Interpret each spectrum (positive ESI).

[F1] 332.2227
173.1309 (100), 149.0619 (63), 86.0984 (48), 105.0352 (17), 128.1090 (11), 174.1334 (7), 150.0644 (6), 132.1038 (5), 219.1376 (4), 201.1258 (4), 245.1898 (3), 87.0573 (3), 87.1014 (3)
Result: C15H30N3O5+; most likely C15H29N3O5 as [M+H]+. No structure assigned. This scan alone may not settle the call. RT = 3.1 min.
Structure candidates for C15H29N3O5 [M+H]+, most likely first: Ser-Leu-Leu, CC(C)CC(NC(=O)C(CC(C)C)NC(=O)C(N)CO)C(=O)O (0.12) | Ser-Ile-Leu, CCC(C)C(NC(=O)C(N)CO)C(=O)NC(CC(C)C)C(=O)O (0.04) | Ser-Leu-Ile, CCC(C)C(NC(=O)C(CC(C)C)NC(=O)C(N)CO)C(=O)O (0.03) | Ser-Ile-Ile, CCC(C)C(NC(=O)C(NC(=O)C(N)CO)C(C)CC)C(=O)O (0.03) | none of these (0.78)

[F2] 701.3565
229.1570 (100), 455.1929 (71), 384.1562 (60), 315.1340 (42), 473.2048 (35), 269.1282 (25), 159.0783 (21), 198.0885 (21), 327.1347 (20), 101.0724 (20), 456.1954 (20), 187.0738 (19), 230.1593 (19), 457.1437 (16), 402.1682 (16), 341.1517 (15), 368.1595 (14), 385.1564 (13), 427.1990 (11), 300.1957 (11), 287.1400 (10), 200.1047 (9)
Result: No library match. Tentative formulas, best first: C42H48F3N2O4+ (100% of fragment height). Top candidate: [M+H]+ of C42H47F3N2O4. By mass alone: 101.0724 C4H9N2O+. RT = 2.6 min

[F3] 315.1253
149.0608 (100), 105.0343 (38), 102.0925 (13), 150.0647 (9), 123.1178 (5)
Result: Likely Diethylene glycol dibenzoate, O=C(OCCOCCOC(=O)c1ccccc1)c1ccccc1 or a close isomer (C18H18O5, [M+H]+). RT = 2.3 min.
Structure candidates for C18H18O5 [M+H]+, most likely first: Diethylene glycol dibenzoate, O=C(OCCOCCOC(=O)c1ccccc1)c1ccccc1 (0.48) | none of these (0.52)

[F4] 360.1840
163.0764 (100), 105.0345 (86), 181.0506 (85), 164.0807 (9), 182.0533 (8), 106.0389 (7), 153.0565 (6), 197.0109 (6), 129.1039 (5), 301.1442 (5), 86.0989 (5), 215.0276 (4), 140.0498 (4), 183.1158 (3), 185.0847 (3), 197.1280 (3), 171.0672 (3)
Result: [M+NH4]+ of C20H22O5; best candidate, uncertain: Di(propylene glycol) dibenzoate, CC(COCC(C)OC(=O)c1ccccc1)OC(=O)c1ccccc1. Class: Benzene and substituted derivatives. RT = 2.3 min.
Structure candidates for C20H22O5 [M+NH4]+, most likely first: Di(propylene glycol) dibenzoate, CC(COCC(C)OC(=O)c1ccccc1)OC(=O)c1ccccc1 (0.59) | 2-(2-benzoyloxypropoxy)propyl benzoate, CC(COC(=O)c1ccccc1)OCC(C)OC(=O)c1ccccc1 (0.14) | 2-(1-benzoyloxypropan-2-yloxy)propyl benzoate, CC(COC(=O)c1ccccc1)OC(C)COC(=O)c1ccccc1 (0.06) | 3-(3-benzoyloxypropoxy)propyl benzoate, O=C(OCCCOCCCOC(=O)c1ccccc1)c1ccccc1 (0.04) | none of these (0.17)

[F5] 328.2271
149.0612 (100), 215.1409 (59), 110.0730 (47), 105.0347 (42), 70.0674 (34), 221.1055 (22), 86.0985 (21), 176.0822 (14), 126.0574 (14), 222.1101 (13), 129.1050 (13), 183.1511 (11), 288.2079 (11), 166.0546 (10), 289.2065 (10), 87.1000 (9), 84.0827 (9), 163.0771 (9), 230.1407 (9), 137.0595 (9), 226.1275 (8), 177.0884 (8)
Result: C16H30N3O4+; most likely C16H29N3O4 as [M+H]+. No structure assigned. This scan alone may not settle the call. RT = 3.0 min.
Structure candidates for C16H29N3O4 [M+H]+, most likely first: Ile-Pro-Val, CCC(C)C(N)C(=O)N1CCCC1C(=O)NC(C(=O)O)C(C)C (0.09) | Leu-Pro-Val, CC(C)CC(N)C(=O)N1CCCC1C(=O)NC(C(=O)O)C(C)C (0.03) | Diprotin B, CC(C)CC(NC(=O)C1CCCN1C(=O)C(N)C(C)C)C(=O)O (0.03) | none of these (0.85)

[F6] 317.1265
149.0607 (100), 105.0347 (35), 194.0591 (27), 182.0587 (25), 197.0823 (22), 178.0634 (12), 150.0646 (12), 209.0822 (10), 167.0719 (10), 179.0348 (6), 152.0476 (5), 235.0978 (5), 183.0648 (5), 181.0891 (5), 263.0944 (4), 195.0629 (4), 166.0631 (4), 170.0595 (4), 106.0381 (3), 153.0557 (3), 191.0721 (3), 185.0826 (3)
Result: [M+H]+ of C18H18O5, probably Diethylene glycol dibenzoate, O=C(OCCOCCOC(=O)c1ccccc1)c1ccccc1. The selected precursor is its M+2 isotope peak. RT = 2.5 min

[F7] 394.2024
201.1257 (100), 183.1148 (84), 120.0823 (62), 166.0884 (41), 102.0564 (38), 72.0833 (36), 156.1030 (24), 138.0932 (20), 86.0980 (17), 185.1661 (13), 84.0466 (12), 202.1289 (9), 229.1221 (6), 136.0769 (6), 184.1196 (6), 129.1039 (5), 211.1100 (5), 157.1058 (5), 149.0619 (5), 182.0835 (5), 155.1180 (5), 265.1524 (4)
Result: Likely Glu-Val-Phe, CC(C)C(NC(=O)C(N)CCC(=O)O)C(=O)NC(Cc1ccccc1)C(=O)O or a close isomer (C19H27N3O6, [M+H]+). Class: Polypeptides. RT = 2.8 min.
Structure candidates for C19H27N3O6 [M+H]+, most likely first: Glu-Val-Phe, CC(C)C(NC(=O)C(N)CCC(=O)O)C(=O)NC(Cc1ccccc1)C(=O)O (0.83) | none of these (0.17)

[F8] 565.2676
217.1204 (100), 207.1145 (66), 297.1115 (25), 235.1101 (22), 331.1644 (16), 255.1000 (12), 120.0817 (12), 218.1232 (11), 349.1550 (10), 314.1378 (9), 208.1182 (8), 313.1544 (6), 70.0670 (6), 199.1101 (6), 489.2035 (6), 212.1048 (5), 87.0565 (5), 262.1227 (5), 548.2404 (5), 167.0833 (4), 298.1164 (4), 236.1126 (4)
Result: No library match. Tentative formulas, best first: C30H37N4O7+ (95% of fragment height); C35H37N2O5+ (95% of fragment height); C27H41N4O7S+ (100% of fragment height). By mass alone: 70.0670 C4H8N+. RT = 2.4 min

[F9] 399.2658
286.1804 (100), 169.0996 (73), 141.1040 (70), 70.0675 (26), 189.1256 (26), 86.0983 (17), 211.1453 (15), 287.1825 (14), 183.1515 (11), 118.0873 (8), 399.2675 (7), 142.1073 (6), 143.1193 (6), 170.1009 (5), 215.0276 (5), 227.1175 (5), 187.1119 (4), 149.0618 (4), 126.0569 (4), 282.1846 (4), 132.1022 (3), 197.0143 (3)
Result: Ion formula probably C19H35N4O5+. This scan alone may not settle the call. RT = 2.9 min

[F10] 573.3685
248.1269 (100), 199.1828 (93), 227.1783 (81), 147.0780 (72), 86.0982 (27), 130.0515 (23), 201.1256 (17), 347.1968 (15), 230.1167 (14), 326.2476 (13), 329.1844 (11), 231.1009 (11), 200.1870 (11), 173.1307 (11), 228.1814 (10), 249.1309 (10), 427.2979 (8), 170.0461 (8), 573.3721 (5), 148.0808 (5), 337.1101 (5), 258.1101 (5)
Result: [M+H]+ of C26H48N6O8; a weak lead is CCC(C)C(NC(=O)C(N)CC(C)C)C(=O)NC(C(=O)NC(C(=O)NC(CCC(N)=O)C(=O)O)C(C)O)C(C)C or something close to it. This scan alone may not settle the call. RT = 2.8 min.
Structure candidates for C26H48N6O8 [M+H]+, most likely first: CCC(C)C(NC(=O)C(N)CC(C)C)C(=O)NC(C(=O)NC(C(=O)NC(CCC(N)=O)C(=O)O)C(C)O)C(C)C (0.22) | none of these (0.78)

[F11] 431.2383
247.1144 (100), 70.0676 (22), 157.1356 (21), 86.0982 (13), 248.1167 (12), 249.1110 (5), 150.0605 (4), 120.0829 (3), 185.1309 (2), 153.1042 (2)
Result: C19H35N4O5S+; most likely C19H34N4O5S as [M+H]+. No structure assigned. This scan alone may not settle the call. RT = 3.0 min.
Structure candidates for C19H34N4O5S [M+H]+, most likely first: CCC(C)C(NC(=O)C(C)N)C(=O)N1CCCC1C(=O)NC(CCSC)C(=O)O (0.19) | CSCCC(NC(=O)C1CCCN1C(=O)C(CC(C)C)NC(=O)C(C)N)C(=O)O (0.12) | none of these (0.69)

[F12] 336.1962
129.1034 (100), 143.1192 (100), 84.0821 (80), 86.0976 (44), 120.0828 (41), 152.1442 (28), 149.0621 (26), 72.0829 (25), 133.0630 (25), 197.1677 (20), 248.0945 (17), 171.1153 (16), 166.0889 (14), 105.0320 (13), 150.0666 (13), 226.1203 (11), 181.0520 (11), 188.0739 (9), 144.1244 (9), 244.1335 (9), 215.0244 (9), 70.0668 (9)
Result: [M+H]+ of C17H25N3O4; a weak lead is Ala-Val-Phe, CC(N)C(=O)NC(C(=O)NC(Cc1ccccc1)C(=O)O)C(C)C or something close to it. This scan alone may not settle the call. RT = 2.9 min.
Structure candidates for C17H25N3O4 [M+H]+, most likely first: Ala-Val-Phe, CC(N)C(=O)NC(C(=O)NC(Cc1ccccc1)C(=O)O)C(C)C (0.54) | Gly-Leu-Phe, CC(C)CC(NC(=O)CN)C(=O)NC(Cc1ccccc1)C(=O)O (0.06) | Val-Ala-Phe, CC(NC(=O)C(N)C(C)C)C(=O)NC(Cc1ccccc1)C(=O)O (0.03) | none of these (0.37)

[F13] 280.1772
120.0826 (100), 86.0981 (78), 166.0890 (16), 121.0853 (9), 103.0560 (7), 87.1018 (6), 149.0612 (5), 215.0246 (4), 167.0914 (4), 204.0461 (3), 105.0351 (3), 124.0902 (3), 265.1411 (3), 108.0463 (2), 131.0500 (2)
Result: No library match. Tentative formulas, best first: C12H26NO6+ (68% of fragment height). By mass alone: 86.0981 C5H12N+. RT = 3.0 min

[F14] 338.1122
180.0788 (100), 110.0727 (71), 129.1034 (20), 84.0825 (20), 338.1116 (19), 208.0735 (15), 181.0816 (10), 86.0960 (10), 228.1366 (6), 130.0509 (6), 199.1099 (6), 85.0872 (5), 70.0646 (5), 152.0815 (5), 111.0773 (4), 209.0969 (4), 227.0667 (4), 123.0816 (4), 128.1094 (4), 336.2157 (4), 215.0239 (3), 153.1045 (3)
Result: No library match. Tentative formulas, best first: C11H21N3O7P+ (85% of fragment height). By mass alone: 86.0960 C5H12N+, 84.0825 C5H10N+. RT = 2.7 min

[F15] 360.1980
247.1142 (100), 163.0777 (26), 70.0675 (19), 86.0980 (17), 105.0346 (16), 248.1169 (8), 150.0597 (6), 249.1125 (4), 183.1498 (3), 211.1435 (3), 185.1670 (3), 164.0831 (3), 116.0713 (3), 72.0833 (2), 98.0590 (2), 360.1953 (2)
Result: Ion formula probably C16H30N3O4S+. This scan alone may not settle the call. RT = 2.8 min

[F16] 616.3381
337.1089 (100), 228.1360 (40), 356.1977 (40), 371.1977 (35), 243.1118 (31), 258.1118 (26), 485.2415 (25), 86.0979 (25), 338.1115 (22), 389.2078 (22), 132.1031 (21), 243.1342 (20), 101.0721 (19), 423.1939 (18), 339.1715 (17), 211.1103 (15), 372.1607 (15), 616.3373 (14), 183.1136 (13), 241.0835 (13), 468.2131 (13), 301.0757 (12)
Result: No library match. Tentative formulas, best first: C36H46N3O6+ (100% of fragment height). By mass alone: 101.0721 C4H9N2O+, 86.0979 C5H12N+. RT = 2.7 min

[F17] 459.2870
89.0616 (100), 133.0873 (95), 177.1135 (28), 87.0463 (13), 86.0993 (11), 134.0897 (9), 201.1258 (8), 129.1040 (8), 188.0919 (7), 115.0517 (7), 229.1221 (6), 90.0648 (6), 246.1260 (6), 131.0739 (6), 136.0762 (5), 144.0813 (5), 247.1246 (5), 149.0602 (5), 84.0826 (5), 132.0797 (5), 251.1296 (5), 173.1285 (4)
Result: [M+H]+ of C20H42O11, probably decaethylene glycol, OCCOCCOCCOCCOCCOCCOCCOCCOCCOCCO. Class: Organooxygen compounds. RT = 3.1 min.
Structure candidates for C20H42O11 [M+H]+, most likely first: decaethylene glycol, OCCOCCOCCOCCOCCOCCOCCOCCOCCOCCO (0.82) | none of these (0.18)

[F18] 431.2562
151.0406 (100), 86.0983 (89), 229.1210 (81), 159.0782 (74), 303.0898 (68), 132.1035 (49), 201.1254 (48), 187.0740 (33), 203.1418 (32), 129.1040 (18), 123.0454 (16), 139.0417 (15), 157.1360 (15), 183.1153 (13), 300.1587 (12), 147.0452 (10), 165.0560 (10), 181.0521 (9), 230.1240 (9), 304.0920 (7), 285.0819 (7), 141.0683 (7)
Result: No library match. No confident formula. By mass alone: 86.0983 C5H12N+. RT = 2.9 min

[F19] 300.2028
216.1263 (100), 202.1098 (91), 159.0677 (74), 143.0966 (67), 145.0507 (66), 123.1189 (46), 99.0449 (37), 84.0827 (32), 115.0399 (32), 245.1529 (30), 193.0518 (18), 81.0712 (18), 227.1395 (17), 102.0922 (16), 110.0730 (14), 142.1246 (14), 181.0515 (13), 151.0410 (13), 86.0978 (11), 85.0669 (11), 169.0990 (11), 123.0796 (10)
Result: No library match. No confident formula. By mass alone: 142.1246 C8H16NO+, 123.1189 C9H15+, 86.0978 C5H12N+, 84.0827 C5H10N+, 81.0712 C6H9+. RT = 2.9 min

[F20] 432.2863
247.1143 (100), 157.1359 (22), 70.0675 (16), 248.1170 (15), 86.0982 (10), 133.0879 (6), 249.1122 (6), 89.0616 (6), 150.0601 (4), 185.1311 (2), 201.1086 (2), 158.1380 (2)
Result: Ion formula C18H42NO10+; adduct and structure open. This scan alone may not settle the call. Some main peaks are unassigned, so the spectrum may be mixed. RT = 3.0 min

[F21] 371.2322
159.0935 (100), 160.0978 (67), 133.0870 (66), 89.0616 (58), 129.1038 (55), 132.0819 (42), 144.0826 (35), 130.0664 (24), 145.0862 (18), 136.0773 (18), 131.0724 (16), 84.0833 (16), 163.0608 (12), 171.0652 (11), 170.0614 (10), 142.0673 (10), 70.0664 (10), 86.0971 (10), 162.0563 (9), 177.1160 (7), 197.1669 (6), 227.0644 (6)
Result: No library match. No confident formula. By mass alone: 89.0616 C4H9O2+, 86.0971 C5H12N+, 70.0664 C4H8N+. RT = 2.8 min

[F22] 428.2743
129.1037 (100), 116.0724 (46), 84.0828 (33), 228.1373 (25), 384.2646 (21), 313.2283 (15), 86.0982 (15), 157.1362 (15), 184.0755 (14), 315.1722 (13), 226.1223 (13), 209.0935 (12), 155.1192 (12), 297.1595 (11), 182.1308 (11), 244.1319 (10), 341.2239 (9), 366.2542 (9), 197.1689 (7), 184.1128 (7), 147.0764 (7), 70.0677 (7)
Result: Ion formula probably C21H38N3O6+. Another ion of the same compound would help confirm this. RT = 2.8 min

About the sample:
Organism or sample type: Homo sapiens
Acquired on: maXis
Preparation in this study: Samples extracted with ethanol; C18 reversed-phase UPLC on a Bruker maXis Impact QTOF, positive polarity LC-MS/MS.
Method: C18 RP-UPLC maXis Impact positive mode
Clinical group: healthy late preterm infant
Material: oral cavity swab
